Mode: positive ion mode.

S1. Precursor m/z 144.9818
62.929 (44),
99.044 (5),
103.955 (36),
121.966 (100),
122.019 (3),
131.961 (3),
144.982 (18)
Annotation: Reads as inorganic or metal-containing ion. Elutes at 6.0 min.

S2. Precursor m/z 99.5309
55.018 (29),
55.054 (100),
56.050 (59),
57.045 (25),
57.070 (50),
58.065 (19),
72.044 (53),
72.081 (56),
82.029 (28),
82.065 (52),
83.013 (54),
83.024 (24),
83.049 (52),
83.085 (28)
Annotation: No formula scored well. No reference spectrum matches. Elutes at 6.0 min.

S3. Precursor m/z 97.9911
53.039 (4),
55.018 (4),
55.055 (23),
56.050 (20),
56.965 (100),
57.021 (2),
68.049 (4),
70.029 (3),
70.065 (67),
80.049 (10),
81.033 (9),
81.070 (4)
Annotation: No formula scored well. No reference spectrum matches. Elutes at 6.0 min.

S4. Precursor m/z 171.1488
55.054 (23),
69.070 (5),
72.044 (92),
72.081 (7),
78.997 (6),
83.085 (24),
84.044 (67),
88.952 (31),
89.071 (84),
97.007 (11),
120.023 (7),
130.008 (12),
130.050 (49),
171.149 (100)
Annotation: [M+H]+ of C9H18N2O; a weak lead is 3-Cyclohexyl-1,1-dimethylurea, CN(C)C(=O)NC1CCCCC1 or something close to it. Elutes at 6.0 min.
Ranked candidates for C9H18N2O [M+H]+: 3-Cyclohexyl-1,1-dimethylurea, CN(C)C(=O)NC1CCCCC1, p=40% | other, p=60%
Fragment ions: 171.149 C9H19N2O+ precursor | 89.071 C3H9N2O+ loss of C6H10 | 84.044 C4H6NO+ loss of C5H13N | 83.085 C6H11+ loss of C3H8N2O | 72.081 C4H10N+ loss of C5H9NO | 72.044 C3H6NO+ loss of C6H13N | 69.070 C5H9+ | 55.054 C4H7+

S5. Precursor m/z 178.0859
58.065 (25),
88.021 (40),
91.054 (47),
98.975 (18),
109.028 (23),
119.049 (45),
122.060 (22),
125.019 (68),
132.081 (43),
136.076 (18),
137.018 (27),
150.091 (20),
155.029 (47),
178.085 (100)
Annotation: Ion C10H12NO2+, likely [M+H]+ of C10H11NO2; structure open. This scan alone may not settle the call. Elutes at 6.0 min.
Fragment ions: 178.085 C10H12NO2+ precursor | 150.091 C9H12NO+ loss of CO | 136.076 C8H10NO+ loss of C2H2O | 132.081 C9H10N+ loss of CH2O2 | 122.060 C7H8NO+ loss of C3H4O | 119.049 C8H7O+ loss of C2H5NO | 109.028 C6H5O2+ loss of C4H7N | 91.054 C7H7+ loss of C3H5NO2 | 58.065 C3H8N+

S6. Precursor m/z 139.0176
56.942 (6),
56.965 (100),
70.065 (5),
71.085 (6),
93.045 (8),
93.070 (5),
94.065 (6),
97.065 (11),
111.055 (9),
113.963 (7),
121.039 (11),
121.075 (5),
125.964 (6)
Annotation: Probably not a sample metabolite as such: calcium adduct ion, CaC4H7N2O+. This scan alone may not settle the call. Elutes at 6.0 min.

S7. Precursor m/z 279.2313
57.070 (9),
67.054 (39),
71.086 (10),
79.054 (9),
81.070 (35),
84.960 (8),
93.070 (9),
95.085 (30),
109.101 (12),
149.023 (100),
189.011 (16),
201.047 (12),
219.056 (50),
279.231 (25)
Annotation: The ion is C18H31O2+. Elutes at 6.0 min.

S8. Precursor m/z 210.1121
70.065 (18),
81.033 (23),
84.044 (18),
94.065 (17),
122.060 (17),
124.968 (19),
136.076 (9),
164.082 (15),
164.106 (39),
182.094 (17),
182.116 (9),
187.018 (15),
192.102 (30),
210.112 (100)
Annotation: Ion C11H16NO3+, likely [M+H]+ of C11H15NO3; structure open. Elutes at 6.0 min.
Ranked candidates for C11H15NO3 [M+H]+: p-Lactophenetide, CCOc1ccc(NC(=O)C(C)O)cc1, p=11% | O=C1C=CC2CC1(O)C1CCCCN1O2, p=5% | O=C1C2CCC(C2)C(=O)N1C1(CO)CC1, p=3% | other, p=81%
Fragment ions: 210.112 C11H16NO3+ precursor | 192.102 C11H14NO2+ loss of H2O | 182.094 C10H14O3+• | 164.106 C10H14NO+ loss of CH2O2 | 136.076 C8H10NO+ loss of C3H6O2 | 122.060 C7H8NO+ loss of C4H8O2 | 94.065 C6H8N+ | 84.044 C4H6NO+ | 81.033 C5H5O+ | 70.065 C4H8N+

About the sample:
Source: Mus musculus
MS platform: Q Exactive
Study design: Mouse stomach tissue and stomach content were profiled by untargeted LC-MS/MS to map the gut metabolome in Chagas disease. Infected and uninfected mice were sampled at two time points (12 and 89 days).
This injection: time: 12 days; method: C8 reverse phase, positive ESI, Q Exactive Plus, ddMS2; material: stomach tissue; stomach position: right; health: uninfected
Study: Mice GIMap Stomach Positive
